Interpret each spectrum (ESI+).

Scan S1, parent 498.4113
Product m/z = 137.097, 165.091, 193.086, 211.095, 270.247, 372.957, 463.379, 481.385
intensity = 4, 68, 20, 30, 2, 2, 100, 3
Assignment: Ranked ion formulas (unconfirmed): C29H56NO5+ 0.37. tR 5.5 min.

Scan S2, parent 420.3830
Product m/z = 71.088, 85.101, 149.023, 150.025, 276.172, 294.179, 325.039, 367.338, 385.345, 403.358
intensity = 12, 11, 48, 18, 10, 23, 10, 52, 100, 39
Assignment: C27H50NO2+; most likely C27H46O2 as [M+NH4]+. No structure assigned. tR 4.5 min.

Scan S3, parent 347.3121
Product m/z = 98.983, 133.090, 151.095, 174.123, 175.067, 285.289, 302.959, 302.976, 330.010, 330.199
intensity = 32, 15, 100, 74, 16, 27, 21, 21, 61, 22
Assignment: Small ions: 174.123 C7H16N3O2+. tR 2.8 min.

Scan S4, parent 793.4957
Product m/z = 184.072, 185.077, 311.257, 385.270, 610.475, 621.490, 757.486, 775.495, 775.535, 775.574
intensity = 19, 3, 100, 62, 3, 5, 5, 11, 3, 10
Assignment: Best ion formula, uncertain: C44H74O10P+. tR 4.5 min.
Peak formulas, by exact mass: 311.257: C19H35O3+; 385.270: C18H42O6P+

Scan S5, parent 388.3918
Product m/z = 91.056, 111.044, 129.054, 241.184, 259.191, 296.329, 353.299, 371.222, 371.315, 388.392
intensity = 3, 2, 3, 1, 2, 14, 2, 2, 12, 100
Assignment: Ion formula C27H50N+; adduct and structure open. tR 3.0 min.

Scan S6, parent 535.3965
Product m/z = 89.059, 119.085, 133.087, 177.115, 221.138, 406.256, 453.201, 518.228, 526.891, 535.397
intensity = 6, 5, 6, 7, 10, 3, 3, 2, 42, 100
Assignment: Small ions: 119.085 C9H11+, 89.059 C4H9O2+. tR 2.8 min.

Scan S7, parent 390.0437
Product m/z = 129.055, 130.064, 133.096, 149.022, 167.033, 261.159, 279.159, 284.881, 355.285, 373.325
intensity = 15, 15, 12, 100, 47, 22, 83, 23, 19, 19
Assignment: Small ions: 130.064 C9H8N+, 129.055 C6H9O3+. tR 4.0 min.

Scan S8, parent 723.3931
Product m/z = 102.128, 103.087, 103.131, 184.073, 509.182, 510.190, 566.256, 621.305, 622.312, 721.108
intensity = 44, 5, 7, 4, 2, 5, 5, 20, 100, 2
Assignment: Small ions: 103.087 C4H11N2O+, 102.128 C6H16N+. tR 4.7 min.

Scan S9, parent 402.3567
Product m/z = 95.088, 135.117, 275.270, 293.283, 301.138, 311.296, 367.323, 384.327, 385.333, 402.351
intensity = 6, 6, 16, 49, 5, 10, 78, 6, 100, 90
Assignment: Mass differences fit C3H9NO2 to 311.296. Small ions: 135.117 C10H15+. tR 3.8 min.

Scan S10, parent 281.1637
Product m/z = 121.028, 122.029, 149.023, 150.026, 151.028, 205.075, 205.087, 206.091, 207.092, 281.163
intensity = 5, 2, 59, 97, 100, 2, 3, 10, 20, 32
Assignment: Best ion formula, uncertain: C16H23O4+. What was isolated is the M+2 isotope of that ion. tR 3.1 min.

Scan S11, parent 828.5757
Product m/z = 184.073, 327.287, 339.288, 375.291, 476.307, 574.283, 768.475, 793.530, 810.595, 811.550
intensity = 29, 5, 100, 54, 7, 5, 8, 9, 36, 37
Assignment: Tentatively the lipid PS 39:3 (C45H82NO10P, [M+H]+). tR 5.7 min.
Peak formulas, by exact mass: 184.073: C5H15NO4P+; 339.288: C21H39O3+; 811.550: C45H80O10P+ (loss of NH3)

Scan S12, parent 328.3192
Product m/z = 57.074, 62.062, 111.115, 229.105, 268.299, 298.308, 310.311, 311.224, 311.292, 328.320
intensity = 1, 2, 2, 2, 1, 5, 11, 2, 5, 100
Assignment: Ion formula C20H42NO2+; adduct and structure open. tR 3.3 min.

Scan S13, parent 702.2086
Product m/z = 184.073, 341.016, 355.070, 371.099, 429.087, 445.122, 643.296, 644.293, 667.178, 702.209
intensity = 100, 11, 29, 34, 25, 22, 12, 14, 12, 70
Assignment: Reads as siloxane background ion. tR 4.8 min.

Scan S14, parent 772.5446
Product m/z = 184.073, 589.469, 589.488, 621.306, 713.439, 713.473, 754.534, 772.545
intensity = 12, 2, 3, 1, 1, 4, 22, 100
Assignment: Mass differences fit H2O to 754.534, C3H9N to 713.473. tR 4.7 min.

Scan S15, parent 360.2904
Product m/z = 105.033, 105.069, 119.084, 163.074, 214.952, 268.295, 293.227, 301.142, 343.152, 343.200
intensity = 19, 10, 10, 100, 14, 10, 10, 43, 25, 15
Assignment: No confident match or formula. tR 3.8 min.

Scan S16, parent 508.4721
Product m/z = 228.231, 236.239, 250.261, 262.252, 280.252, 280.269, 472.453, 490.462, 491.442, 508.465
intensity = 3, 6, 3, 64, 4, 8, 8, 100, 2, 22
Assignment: Tentatively the lipid Cer 32:2;O2 (C32H61NO3, [M+H]+). tR 5.7 min.
Peak formulas, by exact mass: 262.252: C18H32N+; 472.453: C32H58NO+ (loss of 2 H2O); 490.462: C32H60NO2+ (loss of H2O)

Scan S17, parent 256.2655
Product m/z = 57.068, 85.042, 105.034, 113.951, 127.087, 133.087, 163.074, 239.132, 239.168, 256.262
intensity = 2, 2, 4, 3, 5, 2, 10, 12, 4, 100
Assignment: Not annotated. tR 4.4 min.

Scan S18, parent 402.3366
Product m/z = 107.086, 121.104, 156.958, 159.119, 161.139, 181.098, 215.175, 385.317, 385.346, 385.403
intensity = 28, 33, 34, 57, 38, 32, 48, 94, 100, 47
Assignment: Small ions: 161.139 C6H17N4O+, 107.086 C8H11+. tR 5.0 min.

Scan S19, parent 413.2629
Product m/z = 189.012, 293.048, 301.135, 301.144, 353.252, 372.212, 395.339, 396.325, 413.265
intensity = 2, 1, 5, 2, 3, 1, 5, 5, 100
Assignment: Best ion formula, uncertain: C24H38NaO4+. Possibly formed in the source. tR 2.9 min.

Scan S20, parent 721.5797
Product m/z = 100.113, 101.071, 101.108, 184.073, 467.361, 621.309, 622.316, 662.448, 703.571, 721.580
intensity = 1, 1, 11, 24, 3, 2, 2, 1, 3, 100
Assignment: Ranked ion formulas (unconfirmed): C39H82N2O7P+ 0.26. Mass differences fit H2O to 703.571. Small ions: 101.108 C5H13N2+, 101.071 C4H9N2O+, 100.113 C6H14N+. tR 4.8 min.

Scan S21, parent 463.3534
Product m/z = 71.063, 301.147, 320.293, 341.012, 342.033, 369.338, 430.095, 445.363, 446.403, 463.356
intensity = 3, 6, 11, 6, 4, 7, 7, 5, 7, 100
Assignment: Best ion formula, uncertain: C30H48NaO2+. Another ion of the same compound would help confirm this. tR 3.8 min.

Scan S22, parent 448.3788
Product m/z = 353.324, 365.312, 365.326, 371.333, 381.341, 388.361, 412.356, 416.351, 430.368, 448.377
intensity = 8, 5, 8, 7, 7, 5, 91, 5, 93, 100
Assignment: C28H50NO3+; most likely C28H49NO3 as [M+H]+. No structure assigned. tR 4.4 min.
Candidates for C28H49NO3 [M+H]+, with the chance of each: CCN(CC)C(=O)CCC(C)C1CCC2C3CCC4CC(O)CCC4(C)C3CC(O)C12C (8%); CCCCNC(=O)CCC(C)C1CCC2C3C(O)CC4CC(O)CCC4(C)C3CCC12C (6%); CCN(CC)C(=O)CCC(C)C1CCC2C3C(O)CC4CC(O)CCC4(C)C3CCC12C (4%); other (82%)
Peak formulas, by exact mass: 371.333: C26H43O+ (loss of C2H7NO2); 412.356: C28H46NO+ (loss of 2 H2O); 416.351: C27H46NO2+ (loss of CH4O); 430.368: C28H48NO2+ (loss of H2O); 448.377: C28H50NO3+ (precursor)

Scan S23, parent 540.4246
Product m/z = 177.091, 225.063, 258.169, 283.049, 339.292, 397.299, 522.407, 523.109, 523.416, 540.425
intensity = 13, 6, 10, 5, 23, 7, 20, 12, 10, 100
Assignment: Best ion formula, uncertain: C31H58NO6+. tR 4.6 min.

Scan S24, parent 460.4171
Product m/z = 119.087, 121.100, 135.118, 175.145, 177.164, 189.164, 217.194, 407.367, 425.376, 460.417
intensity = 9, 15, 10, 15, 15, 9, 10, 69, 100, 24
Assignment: Small ions: 135.118 C10H15+, 121.100 C9H13+. tR 3.5 min.

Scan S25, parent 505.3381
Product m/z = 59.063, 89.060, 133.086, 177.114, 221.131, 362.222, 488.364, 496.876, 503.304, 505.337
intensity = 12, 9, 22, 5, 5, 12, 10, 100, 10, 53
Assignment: Small ions: 133.086 C6H13O3+, 89.060 C4H9O2+. tR 3.7 min.

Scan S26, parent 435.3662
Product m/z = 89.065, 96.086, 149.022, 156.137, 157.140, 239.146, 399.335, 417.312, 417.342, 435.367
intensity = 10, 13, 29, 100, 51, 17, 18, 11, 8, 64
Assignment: Best ion formula, uncertain: C24H51O6+. Another ion of the same compound would help confirm this. tR 2.6 min.

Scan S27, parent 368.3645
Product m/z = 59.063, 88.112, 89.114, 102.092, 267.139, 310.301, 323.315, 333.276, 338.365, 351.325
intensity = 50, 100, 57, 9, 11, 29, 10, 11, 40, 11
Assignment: Small ions: 102.092 C5H12NO+, 88.112 C5H14N+. tR 3.8 min.

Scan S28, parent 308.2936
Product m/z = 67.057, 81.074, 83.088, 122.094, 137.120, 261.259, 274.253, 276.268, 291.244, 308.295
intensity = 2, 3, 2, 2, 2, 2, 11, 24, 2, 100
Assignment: Best ion formula, uncertain: C20H38NO+. tR 4.9 min.
Candidates for C20H37NO [M+H]+, with the chance of each: 7-Butyl-8-methoxy-2-pentyl-1-azaspiro[5.5]undec-1-ene, CCCCCC1=NC2(CCC1)CCCC(OC)C2CCCC (18%); other (82%)
Peak formulas, by exact mass: 274.253: C19H32N+ (loss of CH6O); 276.268: C19H34N+ (loss of CH4O); 308.295: C20H38NO+ (precursor)

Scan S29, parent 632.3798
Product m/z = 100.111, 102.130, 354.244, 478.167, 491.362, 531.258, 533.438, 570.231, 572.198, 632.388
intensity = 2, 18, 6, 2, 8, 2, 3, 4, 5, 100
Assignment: Mass differences fit C2H8NO4P to 491.362. tR 2.8 min.

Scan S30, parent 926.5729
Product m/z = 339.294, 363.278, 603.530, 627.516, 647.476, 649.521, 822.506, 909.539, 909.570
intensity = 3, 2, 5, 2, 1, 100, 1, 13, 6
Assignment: Best ion formula, uncertain: C49H85NO13P+. Likely class: Glycerophospholipids. tR 5.4 min.

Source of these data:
Organism or sample type: Homo sapiens
Time: 24 hours
Genotype: scrambled control
Medium: delipidated serum DMEM
Material: cells
Strain: HuH-7_Lok
Method: positive mode QTOF
Treatment: BSA-oleic acid
Dose: 200 uM
Data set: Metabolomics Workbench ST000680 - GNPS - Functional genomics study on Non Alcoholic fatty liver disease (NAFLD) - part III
